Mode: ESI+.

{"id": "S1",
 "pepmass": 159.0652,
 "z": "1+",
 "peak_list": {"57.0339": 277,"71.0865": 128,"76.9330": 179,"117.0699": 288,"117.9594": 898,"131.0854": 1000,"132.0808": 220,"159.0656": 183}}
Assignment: Best ion formula, uncertain: C7H11O4+. This scan alone may not settle the call. RT = 3.4 min

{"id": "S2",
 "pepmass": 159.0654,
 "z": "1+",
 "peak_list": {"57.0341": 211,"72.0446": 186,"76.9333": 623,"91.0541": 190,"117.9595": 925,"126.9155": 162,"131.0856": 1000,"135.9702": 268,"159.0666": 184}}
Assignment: Best ion formula, uncertain: C7H11O4+. This scan alone may not settle the call. RT = 3.6 min

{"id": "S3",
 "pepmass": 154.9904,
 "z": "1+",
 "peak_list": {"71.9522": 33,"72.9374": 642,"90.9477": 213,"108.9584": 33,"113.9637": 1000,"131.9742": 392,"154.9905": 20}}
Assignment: Likely inorganic or metal-containing ion. RT = 2.5 min

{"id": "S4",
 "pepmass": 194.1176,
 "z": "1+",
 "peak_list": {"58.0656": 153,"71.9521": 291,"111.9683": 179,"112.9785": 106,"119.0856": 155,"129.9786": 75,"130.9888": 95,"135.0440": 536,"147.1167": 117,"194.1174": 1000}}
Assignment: C11H16NO2+; most likely C11H16NO2 as [M]+. No structure assigned. RT = 4.6 min.
Assigned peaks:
- 58.0656 C3H8N+
- 119.0856 C9H11+
- 135.0440 C8H7O2+
- 194.1174 precursor
Structure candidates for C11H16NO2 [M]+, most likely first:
- 0.48 (4-carboxyphenyl)methyl-trimethylazanium, C[N+](C)(C)Cc1ccc(C(=O)O)cc1
- 0.03 (3-carboxyphenyl)methyl-trimethylazanium, C[N+](C)(C)Cc1cccc(C(=O)O)c1
- 0.49 something else

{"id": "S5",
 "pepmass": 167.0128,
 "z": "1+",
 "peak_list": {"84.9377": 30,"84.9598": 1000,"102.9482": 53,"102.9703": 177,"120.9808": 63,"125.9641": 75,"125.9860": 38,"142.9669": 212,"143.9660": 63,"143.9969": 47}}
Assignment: Likely inorganic or metal-containing ion. RT = 4.9 min

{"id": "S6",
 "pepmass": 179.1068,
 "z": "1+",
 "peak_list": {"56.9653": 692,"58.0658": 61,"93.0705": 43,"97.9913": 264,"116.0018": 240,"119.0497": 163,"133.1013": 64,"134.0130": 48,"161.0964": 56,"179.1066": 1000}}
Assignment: Composition C11H15O2+; not identified further. This scan alone may not settle the call. RT = 2.9 min

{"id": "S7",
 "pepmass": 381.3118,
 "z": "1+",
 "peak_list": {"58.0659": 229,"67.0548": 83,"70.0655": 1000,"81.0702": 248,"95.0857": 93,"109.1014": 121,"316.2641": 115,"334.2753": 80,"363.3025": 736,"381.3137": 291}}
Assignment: C22H41N2O3+; most likely C22H40N2O3 as [M+H]+. No structure assigned. RT = 4.6 min.
Assigned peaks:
- 58.0659 C3H8N+
- 67.0548 C5H7+
- 70.0655 C4H8N+
- 81.0702 C6H9+
- 95.0857 C7H11+
- 109.1014 C8H13+
- 316.2641 C21H34NO+
- 334.2753 C21H36NO2+
- 381.3137 precursor

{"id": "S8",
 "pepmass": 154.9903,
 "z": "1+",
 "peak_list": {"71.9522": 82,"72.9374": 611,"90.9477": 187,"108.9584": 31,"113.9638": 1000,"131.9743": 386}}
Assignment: Likely inorganic or metal-containing ion. RT = 4.3 min

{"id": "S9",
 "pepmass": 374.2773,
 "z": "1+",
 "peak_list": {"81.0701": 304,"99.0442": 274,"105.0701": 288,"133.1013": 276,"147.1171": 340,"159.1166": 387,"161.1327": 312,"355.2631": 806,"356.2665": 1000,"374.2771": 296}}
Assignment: Composition C24H37O3+; not identified further. What was isolated is the M+1 isotope of that ion. RT = 4.3 min

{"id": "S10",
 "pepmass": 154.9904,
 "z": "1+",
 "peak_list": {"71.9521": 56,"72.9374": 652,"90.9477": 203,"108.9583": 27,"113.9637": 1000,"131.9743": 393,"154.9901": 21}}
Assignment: Likely inorganic or metal-containing ion. RT = 3.1 min

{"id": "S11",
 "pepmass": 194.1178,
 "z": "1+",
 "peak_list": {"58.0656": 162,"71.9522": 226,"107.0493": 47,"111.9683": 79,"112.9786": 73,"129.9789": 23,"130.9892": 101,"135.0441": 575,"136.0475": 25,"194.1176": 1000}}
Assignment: C11H16NO2+; most likely C11H16NO2 as [M]+. No structure assigned. RT = 3.5 min.
Assigned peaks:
- 58.0656 C3H8N+
- 107.0493 C7H7O+
- 135.0441 C8H7O2+
- 194.1176 precursor
Structure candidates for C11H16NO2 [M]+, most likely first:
- 0.48 (4-carboxyphenyl)methyl-trimethylazanium, C[N+](C)(C)Cc1ccc(C(=O)O)cc1
- 0.03 (3-carboxyphenyl)methyl-trimethylazanium, C[N+](C)(C)Cc1cccc(C(=O)O)c1
- 0.49 something else

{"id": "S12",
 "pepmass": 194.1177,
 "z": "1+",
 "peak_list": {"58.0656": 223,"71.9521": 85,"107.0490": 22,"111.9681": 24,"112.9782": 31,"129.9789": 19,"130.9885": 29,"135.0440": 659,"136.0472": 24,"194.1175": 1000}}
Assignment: [M]+ of C11H16NO2; best candidate, uncertain: (4-carboxyphenyl)methyl-trimethylazanium, C[N+](C)(C)Cc1ccc(C(=O)O)cc1. RT = 2.5 min.
Assigned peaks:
- 58.0656 C3H8N+
- 135.0440 C8H7O2+
- 194.1175 precursor
Structure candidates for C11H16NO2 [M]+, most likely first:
- 0.57 (4-carboxyphenyl)methyl-trimethylazanium, C[N+](C)(C)Cc1ccc(C(=O)O)cc1
- 0.06 (3-carboxyphenyl)methyl-trimethylazanium, C[N+](C)(C)Cc1cccc(C(=O)O)c1
- 0.37 something else

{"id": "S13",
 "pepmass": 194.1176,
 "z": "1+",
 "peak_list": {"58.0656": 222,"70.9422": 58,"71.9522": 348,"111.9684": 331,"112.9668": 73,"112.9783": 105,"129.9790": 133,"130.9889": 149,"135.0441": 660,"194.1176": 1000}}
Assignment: C11H16NO2+; most likely C11H16NO2 as [M]+. No structure assigned. RT = 4.8 min

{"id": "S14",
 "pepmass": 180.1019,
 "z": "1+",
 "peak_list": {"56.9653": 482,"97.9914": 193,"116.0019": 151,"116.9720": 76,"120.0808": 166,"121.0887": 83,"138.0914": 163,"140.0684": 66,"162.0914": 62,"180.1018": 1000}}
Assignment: Composition C10H14NO2+; not identified further. RT = 3.3 min

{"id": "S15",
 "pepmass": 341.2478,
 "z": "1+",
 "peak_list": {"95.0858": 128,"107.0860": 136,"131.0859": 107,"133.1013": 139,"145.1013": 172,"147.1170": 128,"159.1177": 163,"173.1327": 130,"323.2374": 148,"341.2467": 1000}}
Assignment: Composition C23H33O2+; not identified further. This scan alone may not settle the call. RT = 4.8 min.
Assigned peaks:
- 95.0858 C7H11+
- 107.0860 C8H11+
- 131.0859 C10H11+
- 133.1013 C10H13+
- 145.1013 C11H13+
- 147.1170 C11H15+
- 159.1177 C12H15+
- 173.1327 C13H17+
- 323.2374 C23H31O+
- 341.2467 precursor
Structure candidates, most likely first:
- 0.11 Nor-3k, 7a-COOH, CC(CC(=O)O)C1CCC2C3C(O)CC4CC(=O)CCC4(C)C3CCC12C as [M+H-2H2O]+
- 0.06 C#CC1(O)CC2(C)C(C(C)=O)CCC2C2CCC3CC(O)CCC3(C)C21 as [M+H-H2O]+
- 0.04 CC(=O)OC1CCC2(C)C(CCC3C4CCC(C(C)=O)C4(C)CC(O)C32)C1 as [M+H-2H2O]+
- 0.03 CC(CC(=O)O)C1CCC2C3C=CC4CC(O)CCC4(C)C3CC(O)C12C as [M+H-2H2O]+
- 0.03 C#CC1(O)CCC2(C)C(CCC3C4CCC(C(C)=O)C4(C)C=CC32)C1 as [M+H]+
- 0.73 something else

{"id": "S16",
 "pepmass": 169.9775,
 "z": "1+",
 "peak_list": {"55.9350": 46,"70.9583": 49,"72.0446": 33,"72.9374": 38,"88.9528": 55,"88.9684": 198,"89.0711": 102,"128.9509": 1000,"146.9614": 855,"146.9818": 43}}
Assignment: Likely inorganic or metal-containing ion. RT = 3.7 min

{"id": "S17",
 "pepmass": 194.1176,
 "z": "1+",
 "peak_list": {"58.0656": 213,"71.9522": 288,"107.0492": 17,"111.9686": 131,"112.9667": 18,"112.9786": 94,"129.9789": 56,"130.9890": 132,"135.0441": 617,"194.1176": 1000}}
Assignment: C11H16NO2+; most likely C11H16NO2 as [M]+. No structure assigned. RT = 4.3 min.
Assigned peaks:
- 58.0656 C3H8N+
- 135.0441 C8H7O2+
- 194.1176 precursor
Structure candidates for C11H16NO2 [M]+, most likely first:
- 0.48 (4-carboxyphenyl)methyl-trimethylazanium, C[N+](C)(C)Cc1ccc(C(=O)O)cc1
- 0.03 (3-carboxyphenyl)methyl-trimethylazanium, C[N+](C)(C)Cc1cccc(C(=O)O)c1
- 0.49 something else

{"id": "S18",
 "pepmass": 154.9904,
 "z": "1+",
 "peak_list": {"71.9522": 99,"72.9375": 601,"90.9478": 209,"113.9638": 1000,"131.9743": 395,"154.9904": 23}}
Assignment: Likely inorganic or metal-containing ion. RT = 4.1 min

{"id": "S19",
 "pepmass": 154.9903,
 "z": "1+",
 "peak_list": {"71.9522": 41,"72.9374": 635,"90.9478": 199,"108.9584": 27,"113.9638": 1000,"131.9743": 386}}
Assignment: Likely inorganic or metal-containing ion. RT = 4.6 min

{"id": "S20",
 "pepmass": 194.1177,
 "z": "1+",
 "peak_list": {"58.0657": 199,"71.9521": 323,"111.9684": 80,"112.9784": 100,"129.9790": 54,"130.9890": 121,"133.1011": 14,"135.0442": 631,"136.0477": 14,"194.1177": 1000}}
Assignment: C11H16NO2+; most likely C11H16NO2 as [M]+. No structure assigned. RT = 3.7 min.
Assigned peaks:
- 58.0657 C3H8N+
- 135.0442 C8H7O2+
- 194.1177 precursor
Structure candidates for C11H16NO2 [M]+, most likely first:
- 0.48 (4-carboxyphenyl)methyl-trimethylazanium, C[N+](C)(C)Cc1ccc(C(=O)O)cc1
- 0.03 (3-carboxyphenyl)methyl-trimethylazanium, C[N+](C)(C)Cc1cccc(C(=O)O)c1
- 0.49 something else

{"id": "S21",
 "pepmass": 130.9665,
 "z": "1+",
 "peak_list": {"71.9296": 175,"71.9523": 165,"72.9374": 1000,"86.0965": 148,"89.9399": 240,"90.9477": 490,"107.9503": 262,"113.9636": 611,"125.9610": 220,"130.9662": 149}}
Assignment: Likely inorganic or metal-containing ion. RT = 2.4 min

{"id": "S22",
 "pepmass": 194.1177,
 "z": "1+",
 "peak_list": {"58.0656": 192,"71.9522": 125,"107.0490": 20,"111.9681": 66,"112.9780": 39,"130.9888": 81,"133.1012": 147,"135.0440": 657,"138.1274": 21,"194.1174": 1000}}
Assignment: C11H16NO2+; most likely C11H16NO2 as [M]+. No structure assigned. RT = 2.8 min.
Assigned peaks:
- 58.0656 C3H8N+
- 133.1012 C10H13+
- 135.0440 C8H7O2+
- 194.1174 precursor
Structure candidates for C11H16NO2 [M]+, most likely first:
- 0.48 (4-carboxyphenyl)methyl-trimethylazanium, C[N+](C)(C)Cc1ccc(C(=O)O)cc1
- 0.03 (3-carboxyphenyl)methyl-trimethylazanium, C[N+](C)(C)Cc1cccc(C(=O)O)c1
- 0.49 something else

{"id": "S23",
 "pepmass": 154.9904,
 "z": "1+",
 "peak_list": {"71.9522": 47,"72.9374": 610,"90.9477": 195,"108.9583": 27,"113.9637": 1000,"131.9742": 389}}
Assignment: Likely inorganic or metal-containing ion. RT = 2.8 min

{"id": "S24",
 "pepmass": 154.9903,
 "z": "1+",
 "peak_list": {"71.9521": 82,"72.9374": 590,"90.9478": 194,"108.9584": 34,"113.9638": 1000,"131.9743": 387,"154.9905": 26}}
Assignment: Likely inorganic or metal-containing ion. RT = 3.6 min

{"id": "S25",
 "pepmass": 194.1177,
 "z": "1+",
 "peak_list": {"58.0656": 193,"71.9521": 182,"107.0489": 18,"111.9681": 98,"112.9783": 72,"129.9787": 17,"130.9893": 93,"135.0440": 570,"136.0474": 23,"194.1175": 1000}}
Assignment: C11H16NO2+; most likely C11H16NO2 as [M]+. No structure assigned. RT = 3.2 min.
Assigned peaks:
- 58.0656 C3H8N+
- 135.0440 C8H7O2+
- 194.1175 precursor
Structure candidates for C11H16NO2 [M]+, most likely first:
- 0.48 (4-carboxyphenyl)methyl-trimethylazanium, C[N+](C)(C)Cc1ccc(C(=O)O)cc1
- 0.03 (3-carboxyphenyl)methyl-trimethylazanium, C[N+](C)(C)Cc1cccc(C(=O)O)c1
- 0.49 something else

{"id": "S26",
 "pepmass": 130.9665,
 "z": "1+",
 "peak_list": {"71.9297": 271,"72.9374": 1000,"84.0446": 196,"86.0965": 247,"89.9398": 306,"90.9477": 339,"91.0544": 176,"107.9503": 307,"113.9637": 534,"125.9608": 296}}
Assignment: Likely inorganic or metal-containing ion. RT = 2.8 min

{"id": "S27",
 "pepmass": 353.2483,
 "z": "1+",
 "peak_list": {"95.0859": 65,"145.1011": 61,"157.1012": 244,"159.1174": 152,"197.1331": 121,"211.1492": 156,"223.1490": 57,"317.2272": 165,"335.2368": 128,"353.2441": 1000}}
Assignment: Losses from the precursor: H2O to 335.2368, 2 H2O to 317.2272. Small ions: 159.1174 C12H15+, 157.1012 C12H13+, 145.1011 C11H13+, 95.0859 C7H11+. Formula: undetermined. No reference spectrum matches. RT = 4.4 min

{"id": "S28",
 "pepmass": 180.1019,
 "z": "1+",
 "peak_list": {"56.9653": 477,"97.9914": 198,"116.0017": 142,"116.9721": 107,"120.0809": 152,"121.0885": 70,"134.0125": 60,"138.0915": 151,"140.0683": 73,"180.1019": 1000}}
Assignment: Composition C10H14NO2+; not identified further. RT = 3.2 min

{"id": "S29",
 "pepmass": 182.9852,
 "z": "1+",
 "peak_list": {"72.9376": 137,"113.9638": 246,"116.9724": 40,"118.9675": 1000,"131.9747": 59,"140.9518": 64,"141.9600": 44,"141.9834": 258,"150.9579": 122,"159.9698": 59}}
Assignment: Likely inorganic or metal-containing ion. RT = 4.8 min

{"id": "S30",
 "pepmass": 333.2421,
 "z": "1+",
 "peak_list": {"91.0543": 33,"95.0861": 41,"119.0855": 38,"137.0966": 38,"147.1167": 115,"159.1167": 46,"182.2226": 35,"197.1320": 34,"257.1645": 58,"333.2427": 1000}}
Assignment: C21H33O3+; most likely C21H32O3 as [M+H]+. No structure assigned. RT = 3.9 min.
Assigned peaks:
- 91.0543 C7H7+
- 95.0861 C7H11+
- 119.0855 C9H11+
- 137.0966 C9H13O+
- 147.1167 C11H15+
- 159.1167 C12H15+
- 333.2427 precursor
Structure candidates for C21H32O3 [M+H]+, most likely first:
- 0.22 17alpha-hydroxypregnenolone, CC(=O)C1(O)CCC2C3CC=C4CC(O)CCC4(C)C3CCC21C
- 0.19 5beta-dihydrodeoxycorticosterone, CC12CCC(=O)CC1CCC1C2CCC2(C)C(C(=O)CO)CCC12
- 0.08 CC(=O)OC1CCC2C3CCC4CCCC(=O)C4(C)C3CCC12C
- 0.06 21-Hydroxypregnenolone, CC12CCC(O)CC1=CCC1C2CCC2(C)C(C(=O)CO)CCC12
- 0.04 16alpha-hydroxypregnenolone, CC(=O)C1C(O)CC2C3CC=C4CC(O)CCC4(C)C3CCC21C
- 0.41 something else

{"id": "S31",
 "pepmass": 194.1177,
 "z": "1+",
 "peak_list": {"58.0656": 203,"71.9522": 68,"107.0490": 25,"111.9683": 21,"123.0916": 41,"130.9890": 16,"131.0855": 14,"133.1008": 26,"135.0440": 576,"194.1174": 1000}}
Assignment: [M]+ of C11H16NO2; best candidate, uncertain: (4-carboxyphenyl)methyl-trimethylazanium, C[N+](C)(C)Cc1ccc(C(=O)O)cc1. RT = 2.4 min.
Assigned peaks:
- 58.0656 C3H8N+
- 107.0490 C7H7O+
- 133.1008 C10H13+
- 135.0440 C8H7O2+
- 194.1174 precursor
Structure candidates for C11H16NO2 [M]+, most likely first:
- 0.57 (4-carboxyphenyl)methyl-trimethylazanium, C[N+](C)(C)Cc1ccc(C(=O)O)cc1
- 0.06 (3-carboxyphenyl)methyl-trimethylazanium, C[N+](C)(C)Cc1cccc(C(=O)O)c1
- 0.37 something else

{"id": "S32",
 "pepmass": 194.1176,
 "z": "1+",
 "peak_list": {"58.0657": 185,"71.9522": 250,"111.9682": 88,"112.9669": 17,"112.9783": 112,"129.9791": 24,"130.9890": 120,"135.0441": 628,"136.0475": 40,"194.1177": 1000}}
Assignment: C11H16NO2+; most likely C11H16NO2 as [M]+. No structure assigned. RT = 4.1 min.
Assigned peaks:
- 58.0657 C3H8N+
- 135.0441 C8H7O2+
- 194.1177 precursor
Structure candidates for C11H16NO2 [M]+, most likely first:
- 0.48 (4-carboxyphenyl)methyl-trimethylazanium, C[N+](C)(C)Cc1ccc(C(=O)O)cc1
- 0.03 (3-carboxyphenyl)methyl-trimethylazanium, C[N+](C)(C)Cc1cccc(C(=O)O)c1
- 0.49 something else

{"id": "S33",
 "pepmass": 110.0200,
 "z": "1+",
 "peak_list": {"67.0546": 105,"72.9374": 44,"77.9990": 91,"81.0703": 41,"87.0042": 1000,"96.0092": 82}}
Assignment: Likely magnesium adduct ion: MgC2H4N3O+. This scan alone may not settle the call. RT = 4.8 min

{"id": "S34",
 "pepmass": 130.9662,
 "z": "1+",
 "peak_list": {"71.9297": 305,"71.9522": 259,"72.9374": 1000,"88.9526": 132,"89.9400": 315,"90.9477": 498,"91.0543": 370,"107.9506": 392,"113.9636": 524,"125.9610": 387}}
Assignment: Likely inorganic or metal-containing ion. RT = 3.6 min

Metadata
Species: Rattus norvegicus
MS platform: Q Exactive
Preparation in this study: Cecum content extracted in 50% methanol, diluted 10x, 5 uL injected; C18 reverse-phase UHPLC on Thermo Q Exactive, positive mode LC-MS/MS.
Material: cecum
Setting: site NY
Method: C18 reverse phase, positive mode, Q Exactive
Extract: 50% MeOH
Dataset: CMI - SEED - Cecum Metabolomics
